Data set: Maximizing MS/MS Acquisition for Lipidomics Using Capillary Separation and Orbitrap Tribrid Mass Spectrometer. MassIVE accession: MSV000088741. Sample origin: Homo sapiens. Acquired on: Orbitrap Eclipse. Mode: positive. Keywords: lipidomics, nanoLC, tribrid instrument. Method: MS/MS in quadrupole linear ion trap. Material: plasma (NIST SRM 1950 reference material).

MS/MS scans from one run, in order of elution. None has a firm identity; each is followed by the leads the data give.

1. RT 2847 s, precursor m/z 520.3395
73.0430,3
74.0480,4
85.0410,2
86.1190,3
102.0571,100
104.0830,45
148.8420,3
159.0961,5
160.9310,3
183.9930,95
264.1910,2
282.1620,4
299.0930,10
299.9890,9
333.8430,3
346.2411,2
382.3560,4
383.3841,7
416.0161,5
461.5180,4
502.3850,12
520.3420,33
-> Ion formula probably C26H51NO7P+. This scan alone may not settle the call.

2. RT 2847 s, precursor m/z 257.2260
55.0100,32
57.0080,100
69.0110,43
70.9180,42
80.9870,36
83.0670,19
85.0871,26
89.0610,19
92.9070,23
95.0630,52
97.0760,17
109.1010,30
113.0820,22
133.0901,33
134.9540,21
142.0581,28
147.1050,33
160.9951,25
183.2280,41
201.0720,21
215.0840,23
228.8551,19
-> No confident formula. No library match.

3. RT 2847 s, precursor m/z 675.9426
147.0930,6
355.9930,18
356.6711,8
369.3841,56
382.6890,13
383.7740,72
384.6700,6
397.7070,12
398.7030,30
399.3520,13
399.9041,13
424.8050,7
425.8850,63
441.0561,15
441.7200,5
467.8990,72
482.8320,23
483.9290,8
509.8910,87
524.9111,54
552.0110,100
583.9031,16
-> Reads as inorganic or metal-containing ion.

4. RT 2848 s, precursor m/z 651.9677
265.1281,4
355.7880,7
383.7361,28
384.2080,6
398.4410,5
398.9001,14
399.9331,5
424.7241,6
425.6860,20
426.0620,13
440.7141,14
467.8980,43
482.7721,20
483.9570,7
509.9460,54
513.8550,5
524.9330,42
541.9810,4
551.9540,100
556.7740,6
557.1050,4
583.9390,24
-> Reads as inorganic or metal-containing ion.

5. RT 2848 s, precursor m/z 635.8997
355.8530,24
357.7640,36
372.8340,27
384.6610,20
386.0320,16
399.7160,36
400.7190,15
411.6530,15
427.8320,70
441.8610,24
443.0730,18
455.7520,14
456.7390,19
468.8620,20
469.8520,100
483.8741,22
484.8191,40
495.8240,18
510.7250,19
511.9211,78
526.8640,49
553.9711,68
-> Reads as inorganic or metal-containing ion.

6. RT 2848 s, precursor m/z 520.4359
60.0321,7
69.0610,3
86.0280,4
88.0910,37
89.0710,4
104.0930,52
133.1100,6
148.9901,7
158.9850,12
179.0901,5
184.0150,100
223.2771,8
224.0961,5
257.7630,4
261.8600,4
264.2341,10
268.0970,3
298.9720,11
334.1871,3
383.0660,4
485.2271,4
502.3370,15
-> Ion formula probably C32H58NO4+.

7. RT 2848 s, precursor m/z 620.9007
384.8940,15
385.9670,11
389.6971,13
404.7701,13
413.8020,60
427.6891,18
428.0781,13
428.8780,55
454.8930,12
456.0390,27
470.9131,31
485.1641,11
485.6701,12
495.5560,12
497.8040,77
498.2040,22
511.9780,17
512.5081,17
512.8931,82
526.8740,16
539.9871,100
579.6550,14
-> Reads as inorganic or metal-containing ion.

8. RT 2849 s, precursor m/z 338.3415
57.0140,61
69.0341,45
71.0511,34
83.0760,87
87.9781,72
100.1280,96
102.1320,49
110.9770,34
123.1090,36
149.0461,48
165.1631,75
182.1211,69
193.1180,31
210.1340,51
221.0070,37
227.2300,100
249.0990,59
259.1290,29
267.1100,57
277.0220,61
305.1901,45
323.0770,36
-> No confident formula. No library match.

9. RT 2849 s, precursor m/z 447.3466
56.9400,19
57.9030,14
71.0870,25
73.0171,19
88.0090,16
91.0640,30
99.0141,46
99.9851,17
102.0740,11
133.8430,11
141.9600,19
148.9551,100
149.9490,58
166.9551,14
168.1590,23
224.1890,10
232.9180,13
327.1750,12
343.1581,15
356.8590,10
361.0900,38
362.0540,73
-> Ion formula probably C28H47O4+. Much of the strong signal is not assigned to this ion.

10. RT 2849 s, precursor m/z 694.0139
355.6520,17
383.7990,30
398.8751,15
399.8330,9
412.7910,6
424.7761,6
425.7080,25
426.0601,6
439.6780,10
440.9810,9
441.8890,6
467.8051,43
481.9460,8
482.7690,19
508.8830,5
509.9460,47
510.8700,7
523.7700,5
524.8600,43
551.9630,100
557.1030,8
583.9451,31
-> Reads as inorganic or metal-containing ion.

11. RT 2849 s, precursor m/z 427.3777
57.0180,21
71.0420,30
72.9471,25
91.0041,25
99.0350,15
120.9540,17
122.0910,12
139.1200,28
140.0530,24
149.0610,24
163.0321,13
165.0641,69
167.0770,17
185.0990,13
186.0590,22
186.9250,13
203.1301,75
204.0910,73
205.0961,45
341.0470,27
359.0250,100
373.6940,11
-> Composition C26H51O4+; not identified further. This scan alone may not settle the call. Much of the strong signal is not assigned to this ion.

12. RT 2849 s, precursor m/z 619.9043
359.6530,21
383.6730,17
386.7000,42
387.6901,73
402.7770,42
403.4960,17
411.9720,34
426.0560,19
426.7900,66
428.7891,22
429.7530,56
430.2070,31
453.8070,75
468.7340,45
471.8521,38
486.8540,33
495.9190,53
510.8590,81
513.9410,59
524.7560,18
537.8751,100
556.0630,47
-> Reads as inorganic or metal-containing ion.

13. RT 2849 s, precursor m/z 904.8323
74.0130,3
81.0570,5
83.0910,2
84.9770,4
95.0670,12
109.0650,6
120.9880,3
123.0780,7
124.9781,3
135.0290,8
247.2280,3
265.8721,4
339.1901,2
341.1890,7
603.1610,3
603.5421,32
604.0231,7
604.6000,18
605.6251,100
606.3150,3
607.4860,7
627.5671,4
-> Ion formula probably C57H110NO6+.

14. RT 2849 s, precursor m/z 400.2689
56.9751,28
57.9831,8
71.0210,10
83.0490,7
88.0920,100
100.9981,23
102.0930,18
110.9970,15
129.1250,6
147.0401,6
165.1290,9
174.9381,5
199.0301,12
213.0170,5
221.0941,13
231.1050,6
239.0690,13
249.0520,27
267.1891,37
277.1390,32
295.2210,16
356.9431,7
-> Ion formula probably C21H38NO6+. This scan alone may not settle the call. Much of the strong signal is not assigned to this ion.

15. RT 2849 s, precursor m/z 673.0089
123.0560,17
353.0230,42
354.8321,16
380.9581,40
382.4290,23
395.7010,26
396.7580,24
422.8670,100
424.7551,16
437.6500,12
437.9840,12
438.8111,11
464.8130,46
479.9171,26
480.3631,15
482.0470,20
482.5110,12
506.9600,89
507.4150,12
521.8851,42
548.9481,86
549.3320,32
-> Reads as inorganic or metal-containing ion.
